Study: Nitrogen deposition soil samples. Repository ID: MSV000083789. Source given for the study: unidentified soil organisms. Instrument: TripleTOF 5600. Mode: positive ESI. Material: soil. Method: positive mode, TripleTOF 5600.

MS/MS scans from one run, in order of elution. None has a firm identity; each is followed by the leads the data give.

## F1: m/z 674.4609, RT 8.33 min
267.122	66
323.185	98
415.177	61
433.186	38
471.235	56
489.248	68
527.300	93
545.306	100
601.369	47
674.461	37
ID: [M+NH4]+ of C39H60O8, probably CC(C)(C)c1cc(CCC(=O)OCC(CO)(CO)COC(=O)CCc2cc(C(C)(C)C)c(O)c(C(C)(C)C)c2)cc(C(C)(C)C)c1O. Likely class: Benzene and substituted derivatives.
Structure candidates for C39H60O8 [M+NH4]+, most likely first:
- CC(C)(C)c1cc(CCC(=O)OCC(CO)(CO)COC(=O)CCc2cc(C(C)(C)C)c(O)c(C(C)(C)C)c2)cc(C(C)(C)C)c1O, p=70%
- not listed, p=30%

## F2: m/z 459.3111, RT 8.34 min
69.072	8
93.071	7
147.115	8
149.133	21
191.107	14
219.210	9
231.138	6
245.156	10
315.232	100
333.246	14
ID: [M+H]+ of C28H42O5; a weak lead is Chaxine B, CC(C)C(C)C=CC(C)C1CCC2C(=CC(=O)OC3(C)CCC(O)CC3=O)C(=O)CCC21C or something close to it. Likely class: Prenol lipids.
Structure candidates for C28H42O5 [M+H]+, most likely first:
- Chaxine B, CC(C)C(C)C=CC(C)C1CCC2C(=CC(=O)OC3(C)CCC(O)CC3=O)C(=O)CCC21C, p=41%
- CC(C)C(C)C=CC(C)C1CCC2C(=CC(=O)OC3CCC(C)(O)C(=O)C3)C(=O)CCC21C, p=16%
- not listed, p=43%

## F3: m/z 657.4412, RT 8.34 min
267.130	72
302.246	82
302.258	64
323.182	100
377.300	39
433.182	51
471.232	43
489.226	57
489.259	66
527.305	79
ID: Ion formula probably C39H61O8+. Another ion of the same compound would help confirm this.

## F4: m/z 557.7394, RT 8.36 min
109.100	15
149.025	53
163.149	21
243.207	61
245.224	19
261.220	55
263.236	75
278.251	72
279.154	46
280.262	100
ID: Fragments with one fitting formula: 163.149 C12H19+.

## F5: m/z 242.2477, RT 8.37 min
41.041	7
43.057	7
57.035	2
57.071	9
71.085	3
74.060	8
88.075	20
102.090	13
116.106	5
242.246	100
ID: [M+H]+ of C15H31NO; a weak lead is Pentadecanamide, CCCCCCCCCCCCCCC(N)=O or something close to it. Likely class: Fatty Acyls.
Structure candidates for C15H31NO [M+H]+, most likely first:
- Pentadecanamide, CCCCCCCCCCCCCCC(N)=O, p=29%
- not listed, p=71%

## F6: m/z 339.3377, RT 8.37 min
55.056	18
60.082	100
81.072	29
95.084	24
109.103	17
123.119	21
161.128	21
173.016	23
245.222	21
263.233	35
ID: Ion formula probably C21H43N2O+. Some main peaks are unassigned, so the spectrum may be mixed.

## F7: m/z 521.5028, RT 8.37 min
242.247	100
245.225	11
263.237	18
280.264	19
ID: Candidate ion formulas, none certain: C33H65N2O2+ (score 0.31, explains 93%).

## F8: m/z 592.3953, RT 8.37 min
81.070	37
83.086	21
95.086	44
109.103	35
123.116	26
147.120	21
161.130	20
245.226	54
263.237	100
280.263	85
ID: Fragments with one fitting formula: 109.103 C8H13+, 95.086 C7H11+, 81.070 C6H9+.

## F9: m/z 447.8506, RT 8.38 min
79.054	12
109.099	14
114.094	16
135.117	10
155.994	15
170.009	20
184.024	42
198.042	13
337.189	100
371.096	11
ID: Fragments with one fitting formula: 135.117 C10H15+.

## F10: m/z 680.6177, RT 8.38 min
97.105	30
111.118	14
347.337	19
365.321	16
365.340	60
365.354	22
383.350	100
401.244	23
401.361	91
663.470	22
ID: Ion formula probably C42H82NO5+.

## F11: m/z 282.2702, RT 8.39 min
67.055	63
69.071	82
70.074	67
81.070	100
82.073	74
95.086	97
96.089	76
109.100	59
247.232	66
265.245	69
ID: Precursor loses NH3 to 265.245, H2O + NH3 to 247.232. Ion formula probably C18H34NO+. The selected precursor is its M+2 isotope peak.

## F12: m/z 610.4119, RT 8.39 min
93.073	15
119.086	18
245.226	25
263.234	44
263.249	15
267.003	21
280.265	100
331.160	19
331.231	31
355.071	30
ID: No annotation.

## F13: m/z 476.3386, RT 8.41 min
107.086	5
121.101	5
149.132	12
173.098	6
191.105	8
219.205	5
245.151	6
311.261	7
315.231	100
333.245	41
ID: [M+NH4]+ of C28H42O5; a weak lead is Chaxine B, CC(C)C(C)C=CC(C)C1CCC2C(=CC(=O)OC3(C)CCC(O)CC3=O)C(=O)CCC21C or something close to it.
Structure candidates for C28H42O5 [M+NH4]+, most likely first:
- Chaxine B, CC(C)C(C)C=CC(C)C1CCC2C(=CC(=O)OC3(C)CCC(O)CC3=O)C(=O)CCC21C, p=41%
- CC(C)C(C)C=CC(C)C1CCC2C(=CC(=O)OC3CCC(C)(O)C(=O)C3)C(=O)CCC21C, p=6%
- not listed, p=53%

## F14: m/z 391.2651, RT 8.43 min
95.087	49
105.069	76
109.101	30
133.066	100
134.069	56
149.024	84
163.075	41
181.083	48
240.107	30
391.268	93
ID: Fragments with one fitting formula: 95.087 C7H11+.

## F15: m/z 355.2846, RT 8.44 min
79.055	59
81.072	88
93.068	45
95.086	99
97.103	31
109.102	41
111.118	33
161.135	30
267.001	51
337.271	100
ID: Fragments with one fitting formula: 109.102 C8H13+, 95.086 C7H11+, 79.055 C6H7+.

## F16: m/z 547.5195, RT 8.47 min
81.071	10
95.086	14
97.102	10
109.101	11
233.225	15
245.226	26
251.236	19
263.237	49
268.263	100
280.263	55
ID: Fragments with one fitting formula: 109.101 C8H13+, 95.086 C7H11+, 81.071 C6H9+. Candidate ion formulas, none certain: C35H67N2O2+ (score 0.56, explains 100%).

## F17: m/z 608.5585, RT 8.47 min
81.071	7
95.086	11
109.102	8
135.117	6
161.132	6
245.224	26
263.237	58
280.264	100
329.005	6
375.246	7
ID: Fragments with one fitting formula: 109.102 C8H13+, 95.086 C7H11+, 81.071 C6H9+. Candidate ion formulas, none certain: C38H74NO4+ (score 0.61, explains 78%).

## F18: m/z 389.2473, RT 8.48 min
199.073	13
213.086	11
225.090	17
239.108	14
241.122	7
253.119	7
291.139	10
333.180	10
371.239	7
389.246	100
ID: Candidate ion formulas, none certain: C19H37N2O4S+ (score 0.49, explains 90%).

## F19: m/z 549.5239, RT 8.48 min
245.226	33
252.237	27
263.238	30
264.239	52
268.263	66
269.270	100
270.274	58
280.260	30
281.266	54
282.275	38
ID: No annotation.

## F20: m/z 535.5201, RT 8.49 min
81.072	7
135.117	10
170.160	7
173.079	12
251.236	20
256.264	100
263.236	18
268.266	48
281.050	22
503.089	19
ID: Fragments with one fitting formula: 135.117 C10H15+.

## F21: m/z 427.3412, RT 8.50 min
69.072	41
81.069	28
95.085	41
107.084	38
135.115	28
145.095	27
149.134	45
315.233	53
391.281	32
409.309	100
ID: Fragments with one fitting formula: 149.134 C11H17+, 145.095 C6H13N2O2+.

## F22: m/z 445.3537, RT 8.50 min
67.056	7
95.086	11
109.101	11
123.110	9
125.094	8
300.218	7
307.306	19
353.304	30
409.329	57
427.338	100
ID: Precursor loses 2 H2O to 409.329. Tentatively the lipid MG 22:1;O2 (C25H48O6, [M+H]+).

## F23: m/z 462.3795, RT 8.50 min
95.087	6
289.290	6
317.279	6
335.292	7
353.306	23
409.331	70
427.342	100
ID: Precursor loses H2O + NH3 to 427.342. Likely the lipid MG 22:1;O2 (C25H48O6, [M+NH4]+).

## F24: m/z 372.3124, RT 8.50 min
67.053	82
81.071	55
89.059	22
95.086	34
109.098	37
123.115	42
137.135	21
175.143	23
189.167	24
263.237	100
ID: C21H42NO4+; most likely C21H38O4 as [M+NH4]+. No structure assigned. Likely class: Fatty Acyls.

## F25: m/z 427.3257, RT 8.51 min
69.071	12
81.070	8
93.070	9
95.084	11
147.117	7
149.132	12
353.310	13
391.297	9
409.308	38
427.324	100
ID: Ion formula probably C28H43O3+. This scan alone may not settle the call.

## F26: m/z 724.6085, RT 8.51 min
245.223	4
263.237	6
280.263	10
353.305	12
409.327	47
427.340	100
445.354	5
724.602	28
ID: Candidate ion formulas, none certain: C43H82NO7+ (score 0.56, explains 79%). The first would be C43H81NO7 as [M+H]+.

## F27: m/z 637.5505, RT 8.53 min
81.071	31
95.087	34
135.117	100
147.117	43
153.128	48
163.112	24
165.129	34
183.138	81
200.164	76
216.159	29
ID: Fragments with one fitting formula: 95.087 C7H11+, 81.071 C6H9+.

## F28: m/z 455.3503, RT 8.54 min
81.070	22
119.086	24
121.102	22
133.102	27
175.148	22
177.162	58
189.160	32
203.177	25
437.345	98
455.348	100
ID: [M+H]+ of C30H46O3; best candidate, uncertain: Betulonic acid, C=C(C)C1CCC2(C(=O)O)CCC3(C)C(CCC4C5(C)CCC(=O)C(C)(C)C5CCC43C)C12. Likely class: Prenol lipids.
Structure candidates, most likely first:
- Betulonic acid, C=C(C)C1CCC2(C(=O)O)CCC3(C)C(CCC4C5(C)CCC(=O)C(C)(C)C5CCC43C)C12 as [M+H]+, p=50%
- 3-Hydroxy-11-ursen-28,13-olide, CC1CCC23CCC4(C)C5(C)CCC6C(C)(C)C(O)CCC6(C)C5C=CC4(OC2=O)C3C1C as [M+H]+, p=5%
- 9(11)-Dehydroglycyrrhetic acid, CC1(C(=O)O)CCC2(C)CCC3(C)C(=CC=C4C5(C)CCC(O)C(C)(C)C5CCC43C)C2C1 as [M+H]+, p=4%
- alphitolic acid, C=C(C)C1CCC2(C(=O)O)CCC3(C)C(CCC4C5(C)CC(O)C(O)C(C)(C)C5CCC43C)C12 as [M+H-H2O]+, p=4%
- not listed, p=37%

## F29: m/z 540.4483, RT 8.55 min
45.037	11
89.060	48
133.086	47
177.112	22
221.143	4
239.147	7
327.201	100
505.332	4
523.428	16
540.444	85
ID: C28H62NO8+; most likely C28H58O8 as [M+NH4]+. No structure assigned.
Structure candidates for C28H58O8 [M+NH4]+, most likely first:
- CCCCCCCCCCCCCCOCCOCCOCCOCCOCCOCCOCCO, p=26%
- CCCCCCCCCCCCC(C)OCCOCCOCCOCCOCCOCCOCCO (in silico), p=6%
- not listed, p=68%

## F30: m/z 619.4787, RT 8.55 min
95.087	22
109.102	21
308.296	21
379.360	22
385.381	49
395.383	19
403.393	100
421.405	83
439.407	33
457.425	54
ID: Precursor loses C6H10O5 to 457.425. C34H67O9+; most likely C34H66O9 as [M+H]+. No structure assigned. Likely class: Fatty Acyls.
Structure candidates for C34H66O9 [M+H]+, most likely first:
- 1-(O-glucopyranosyl)-3-keto-(1,25R,27R)-octacosanetriol, CC(O)CC(O)CCCCCCCCCCCCCCCCCCCCCC(=O)CCOC1OC(CO)C(O)C(O)C1O, p=15%
- not listed, p=85%

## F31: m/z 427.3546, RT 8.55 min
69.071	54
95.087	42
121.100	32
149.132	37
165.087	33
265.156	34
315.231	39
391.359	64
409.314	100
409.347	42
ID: Fragments with one fitting formula: 95.087 C7H11+, 69.071 C5H9+.

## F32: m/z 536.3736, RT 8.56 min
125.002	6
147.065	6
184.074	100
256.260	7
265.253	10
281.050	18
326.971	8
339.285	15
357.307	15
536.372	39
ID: Ion formula probably C27H55NO7P+.

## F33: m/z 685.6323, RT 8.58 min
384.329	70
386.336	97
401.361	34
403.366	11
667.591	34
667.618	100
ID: Precursor loses H2O to 667.618. C44H81N2O3+; most likely C44H80N2O3 as [M+H]+. No structure assigned. Likely class: Fatty Acyls.
Structure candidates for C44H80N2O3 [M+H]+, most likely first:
- CCCCCCCCCCCCCCCCCC(=O)NCc1cccc(CNC(=O)CCCCCCCCCCC(O)CCCCCC)c1, p=22%
- CCCCCCCCCCCCCCCCCC(=O)NCc1cccc(CNC(=O)CCCCCCCCCCCCCCCCCO)c1 (in silico), p=3%
- not listed, p=75%

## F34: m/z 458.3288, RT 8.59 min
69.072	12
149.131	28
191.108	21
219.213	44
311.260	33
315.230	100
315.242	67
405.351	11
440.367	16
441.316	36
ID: Unknown.
